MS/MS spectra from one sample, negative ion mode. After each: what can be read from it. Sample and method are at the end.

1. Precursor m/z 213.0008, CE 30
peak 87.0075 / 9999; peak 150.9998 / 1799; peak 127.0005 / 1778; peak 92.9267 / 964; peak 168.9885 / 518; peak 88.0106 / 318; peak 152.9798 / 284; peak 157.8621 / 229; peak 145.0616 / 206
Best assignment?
Ion C6H6NaO7-, likely [M+Na-2H]- of C6H8O7; structure open. This ion alone may not settle the call. Observed at 1.8 min.
Assigned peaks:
  150.9998 = C5H4NaO4-
  127.0005 = C3H4NaO4-
  87.0075 = C3H3O3-

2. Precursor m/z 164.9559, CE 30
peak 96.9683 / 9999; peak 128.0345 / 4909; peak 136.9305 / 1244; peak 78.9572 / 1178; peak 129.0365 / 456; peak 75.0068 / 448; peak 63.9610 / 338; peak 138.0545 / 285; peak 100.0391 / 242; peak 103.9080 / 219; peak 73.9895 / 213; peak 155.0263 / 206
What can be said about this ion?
Likely inorganic or metal-containing ion. Observed at 1.9 min.

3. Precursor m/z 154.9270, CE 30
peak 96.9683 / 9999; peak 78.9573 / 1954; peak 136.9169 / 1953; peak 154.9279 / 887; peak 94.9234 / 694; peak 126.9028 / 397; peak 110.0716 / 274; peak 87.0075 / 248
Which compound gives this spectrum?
Likely inorganic or metal-containing ion. Observed at 1.8 min.

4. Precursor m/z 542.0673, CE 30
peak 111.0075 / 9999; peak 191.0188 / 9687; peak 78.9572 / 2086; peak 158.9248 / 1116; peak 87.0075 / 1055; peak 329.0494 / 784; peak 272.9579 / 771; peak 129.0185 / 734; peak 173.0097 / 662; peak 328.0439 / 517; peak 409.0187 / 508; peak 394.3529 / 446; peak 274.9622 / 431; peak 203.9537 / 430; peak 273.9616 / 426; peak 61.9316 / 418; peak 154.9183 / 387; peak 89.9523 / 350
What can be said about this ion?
Not annotated. Observed at 1.8 min.

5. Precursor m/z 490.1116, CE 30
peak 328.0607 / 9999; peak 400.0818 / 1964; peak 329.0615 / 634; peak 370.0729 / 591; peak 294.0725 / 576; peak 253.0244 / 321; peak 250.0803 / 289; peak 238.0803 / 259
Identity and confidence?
Ion C16H25N3NaO11S-, likely [M+Na-2H]- of C16H27N3O11S; structure open. Class: Carboxylic acids and derivatives. This ion alone may not settle the call. Observed at 1.8 min.
Assigned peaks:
  400.0818 = C14H19NNaO11-
  370.0729 = C13H17NNaO10-

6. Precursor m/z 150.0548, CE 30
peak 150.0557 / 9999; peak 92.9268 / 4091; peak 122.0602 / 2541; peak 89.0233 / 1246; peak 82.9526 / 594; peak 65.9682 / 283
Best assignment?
No confident match or formula. Observed at 1.9 min.

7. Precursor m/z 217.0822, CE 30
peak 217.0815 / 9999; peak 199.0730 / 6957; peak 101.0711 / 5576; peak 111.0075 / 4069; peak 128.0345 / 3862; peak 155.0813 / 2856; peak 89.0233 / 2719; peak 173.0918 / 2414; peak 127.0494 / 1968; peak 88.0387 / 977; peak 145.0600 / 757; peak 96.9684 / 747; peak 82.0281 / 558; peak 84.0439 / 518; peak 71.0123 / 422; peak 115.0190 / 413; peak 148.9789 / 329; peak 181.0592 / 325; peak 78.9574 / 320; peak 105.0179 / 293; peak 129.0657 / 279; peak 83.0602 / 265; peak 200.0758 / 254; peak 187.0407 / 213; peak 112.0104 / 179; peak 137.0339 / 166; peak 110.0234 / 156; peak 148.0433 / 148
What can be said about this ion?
Ion formula C8H13N2O5-; adduct and structure open. Class: Carboxylic acids and derivatives. Observed at 1.7 min.
Assigned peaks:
  217.0815 = precursor
  173.0918 = C7H13N2O3-
  155.0813 = C7H11N2O2-
  145.0600 = C5H9N2O3-
  129.0657 = C5H9N2O2-
  128.0345 = C5H6NO3-
  127.0494 = C5H7N2O2-
  111.0075 = C5H3O3-
  105.0179 = C3H5O4-
  101.0711 = C4H9N2O-
  89.0233 = C3H5O3-
  84.0439 = C4H6NO-

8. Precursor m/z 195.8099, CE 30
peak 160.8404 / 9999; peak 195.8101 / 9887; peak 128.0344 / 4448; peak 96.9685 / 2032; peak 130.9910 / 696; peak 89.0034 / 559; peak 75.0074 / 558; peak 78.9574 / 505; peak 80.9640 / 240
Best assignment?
Likely inorganic or metal-containing ion. Observed at 1.9 min.

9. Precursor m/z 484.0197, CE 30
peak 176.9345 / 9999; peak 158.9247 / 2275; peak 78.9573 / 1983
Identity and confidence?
Likely inorganic or metal-containing ion. Observed at 1.7 min.

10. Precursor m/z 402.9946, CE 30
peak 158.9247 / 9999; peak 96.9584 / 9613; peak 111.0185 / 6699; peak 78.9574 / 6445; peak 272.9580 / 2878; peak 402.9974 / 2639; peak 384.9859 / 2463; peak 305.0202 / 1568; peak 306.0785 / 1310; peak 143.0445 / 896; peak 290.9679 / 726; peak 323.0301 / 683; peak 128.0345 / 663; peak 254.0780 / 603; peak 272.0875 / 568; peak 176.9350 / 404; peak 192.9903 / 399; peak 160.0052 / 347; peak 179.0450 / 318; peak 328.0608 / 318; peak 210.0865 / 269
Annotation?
Likely Uridine 5'-diphosphate, O=c1ccn(C2OC(COP(=O)(O)OP(=O)(O)O)C(O)C2O)c(=O)[nH]1 (C9H14N2O12P2, [M-H]-). Much of the strong signal is not assigned to this ion. Observed at 1.7 min.

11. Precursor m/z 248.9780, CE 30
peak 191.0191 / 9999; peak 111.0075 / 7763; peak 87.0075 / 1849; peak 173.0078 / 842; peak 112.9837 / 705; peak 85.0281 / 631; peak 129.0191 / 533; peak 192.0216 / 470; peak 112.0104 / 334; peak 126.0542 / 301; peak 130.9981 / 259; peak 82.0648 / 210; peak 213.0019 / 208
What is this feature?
Not annotated. Observed at 1.8 min.

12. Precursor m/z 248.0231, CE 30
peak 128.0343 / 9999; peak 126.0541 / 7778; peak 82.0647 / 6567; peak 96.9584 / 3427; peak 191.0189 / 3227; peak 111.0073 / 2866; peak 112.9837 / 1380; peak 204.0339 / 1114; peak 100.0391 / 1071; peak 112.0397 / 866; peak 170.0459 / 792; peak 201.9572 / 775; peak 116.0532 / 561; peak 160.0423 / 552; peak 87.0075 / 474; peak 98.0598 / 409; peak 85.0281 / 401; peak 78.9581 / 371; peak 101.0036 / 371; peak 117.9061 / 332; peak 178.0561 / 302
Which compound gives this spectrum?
No annotation. Observed at 1.9 min.

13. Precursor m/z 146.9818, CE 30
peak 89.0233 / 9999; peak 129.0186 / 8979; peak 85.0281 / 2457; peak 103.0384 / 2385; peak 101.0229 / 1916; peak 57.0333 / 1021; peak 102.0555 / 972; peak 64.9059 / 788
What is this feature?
Not annotated. Observed at 1.7 min.

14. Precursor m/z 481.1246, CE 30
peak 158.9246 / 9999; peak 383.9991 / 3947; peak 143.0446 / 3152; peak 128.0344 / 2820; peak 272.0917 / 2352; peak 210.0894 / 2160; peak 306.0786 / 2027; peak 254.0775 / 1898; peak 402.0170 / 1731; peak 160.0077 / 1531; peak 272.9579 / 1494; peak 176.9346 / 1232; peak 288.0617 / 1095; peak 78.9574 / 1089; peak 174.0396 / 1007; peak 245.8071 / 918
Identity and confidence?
No confident match or formula. Observed at 1.7 min.

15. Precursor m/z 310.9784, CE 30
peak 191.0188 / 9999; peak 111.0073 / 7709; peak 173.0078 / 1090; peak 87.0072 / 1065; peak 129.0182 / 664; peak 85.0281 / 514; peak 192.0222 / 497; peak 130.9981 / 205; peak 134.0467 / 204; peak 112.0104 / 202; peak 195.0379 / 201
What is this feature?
No confident match or formula. Observed at 1.8 min.

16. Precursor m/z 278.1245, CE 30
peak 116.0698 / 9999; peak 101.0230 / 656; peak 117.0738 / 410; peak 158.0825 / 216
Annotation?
Tentative composition C11H20NO7-. This spectrum alone may not be enough to confirm it. Observed at 1.7 min.

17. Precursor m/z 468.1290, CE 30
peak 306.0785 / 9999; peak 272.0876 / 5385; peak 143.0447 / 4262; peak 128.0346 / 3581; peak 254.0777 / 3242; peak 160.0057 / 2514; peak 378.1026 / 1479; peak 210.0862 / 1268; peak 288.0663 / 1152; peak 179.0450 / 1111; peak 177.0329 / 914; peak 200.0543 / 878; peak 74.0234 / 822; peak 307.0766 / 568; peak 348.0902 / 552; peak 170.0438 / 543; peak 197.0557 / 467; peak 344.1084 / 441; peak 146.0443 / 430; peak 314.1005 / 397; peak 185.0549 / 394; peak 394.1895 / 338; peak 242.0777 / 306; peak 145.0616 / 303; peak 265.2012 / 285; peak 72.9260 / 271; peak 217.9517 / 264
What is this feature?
Ion C16H26N3O11S-, likely [M-H]- of C16H27N3O11S; structure open. Class: Carboxylic acids and derivatives. Observed at 1.8 min.
Assigned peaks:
  348.0902 = C13H18NO10-
  307.0766 = C10H15N2O9-
  306.0785 = C15H16NO4S-
  288.0663 = C6H14N3O10-
  272.0876 = C10H14N3O6-
  254.0777 = C12H14O6-•
  210.0862 = C9H12N3O3-
  200.0543 = C8H10NO5-
  197.0557 = C8H9N2O4-
  179.0450 = C8H7N2O3-
  170.0438 = C7H8NO4-
  160.0057 = C5H6NO3S-
  146.0443 = C5H8NO4-
  143.0447 = C5H7N2O3-
  128.0346 = C5H6NO3-
  74.0234 = C2H4NO2-

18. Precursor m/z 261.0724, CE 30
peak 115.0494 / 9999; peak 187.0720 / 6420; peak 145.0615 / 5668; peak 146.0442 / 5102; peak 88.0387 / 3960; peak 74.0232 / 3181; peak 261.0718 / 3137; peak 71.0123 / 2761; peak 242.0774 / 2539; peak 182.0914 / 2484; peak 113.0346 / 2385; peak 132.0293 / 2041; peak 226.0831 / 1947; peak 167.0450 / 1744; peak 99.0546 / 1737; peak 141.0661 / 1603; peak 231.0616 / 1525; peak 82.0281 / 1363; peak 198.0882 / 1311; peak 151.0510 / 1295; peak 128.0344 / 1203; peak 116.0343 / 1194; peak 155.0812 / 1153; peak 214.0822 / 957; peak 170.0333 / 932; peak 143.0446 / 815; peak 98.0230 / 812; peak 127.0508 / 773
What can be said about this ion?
Tentative composition C9H13N2O7-. This ion alone may not settle the call. Observed at 1.7 min.
Assigned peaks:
  261.0718 = precursor
  187.0720 = C7H11N2O4-
  167.0450 = C7H7N2O3-
  155.0812 = C7H11N2O2-
  151.0510 = C7H7N2O2-
  146.0442 = C5H8NO4-
  145.0615 = C5H9N2O3-
  143.0446 = C5H7N2O3-
  141.0661 = C6H9N2O2-
  132.0293 = C4H6NO4-
  128.0344 = C5H6NO3-
  127.0508 = C5H7N2O2-
  116.0343 = C4H6NO3-
  113.0346 = C4H5N2O2-
  99.0546 = C4H7N2O-
  88.0387 = C3H6NO2-
  74.0232 = C2H4NO2-

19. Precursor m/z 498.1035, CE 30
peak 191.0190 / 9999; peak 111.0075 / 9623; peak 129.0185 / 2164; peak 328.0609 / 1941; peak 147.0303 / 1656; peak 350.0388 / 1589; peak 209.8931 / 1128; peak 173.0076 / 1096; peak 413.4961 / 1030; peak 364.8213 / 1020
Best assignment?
No confident match or formula. Observed at 1.7 min.

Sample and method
Source: Homo sapiens
Instrument: Agilent 6545 QTOF
Preparation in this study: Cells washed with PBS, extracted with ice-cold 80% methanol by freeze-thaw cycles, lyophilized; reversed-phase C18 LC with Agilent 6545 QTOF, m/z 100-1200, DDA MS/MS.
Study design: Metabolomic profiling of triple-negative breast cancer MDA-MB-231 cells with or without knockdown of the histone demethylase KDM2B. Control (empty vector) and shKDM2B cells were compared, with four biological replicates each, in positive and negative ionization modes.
This injection: extract: 80% methanol; strain: MDA-MB-231; genotype: KDM2B knockdown (shKDM2B); material: breast cancer cells
Dataset: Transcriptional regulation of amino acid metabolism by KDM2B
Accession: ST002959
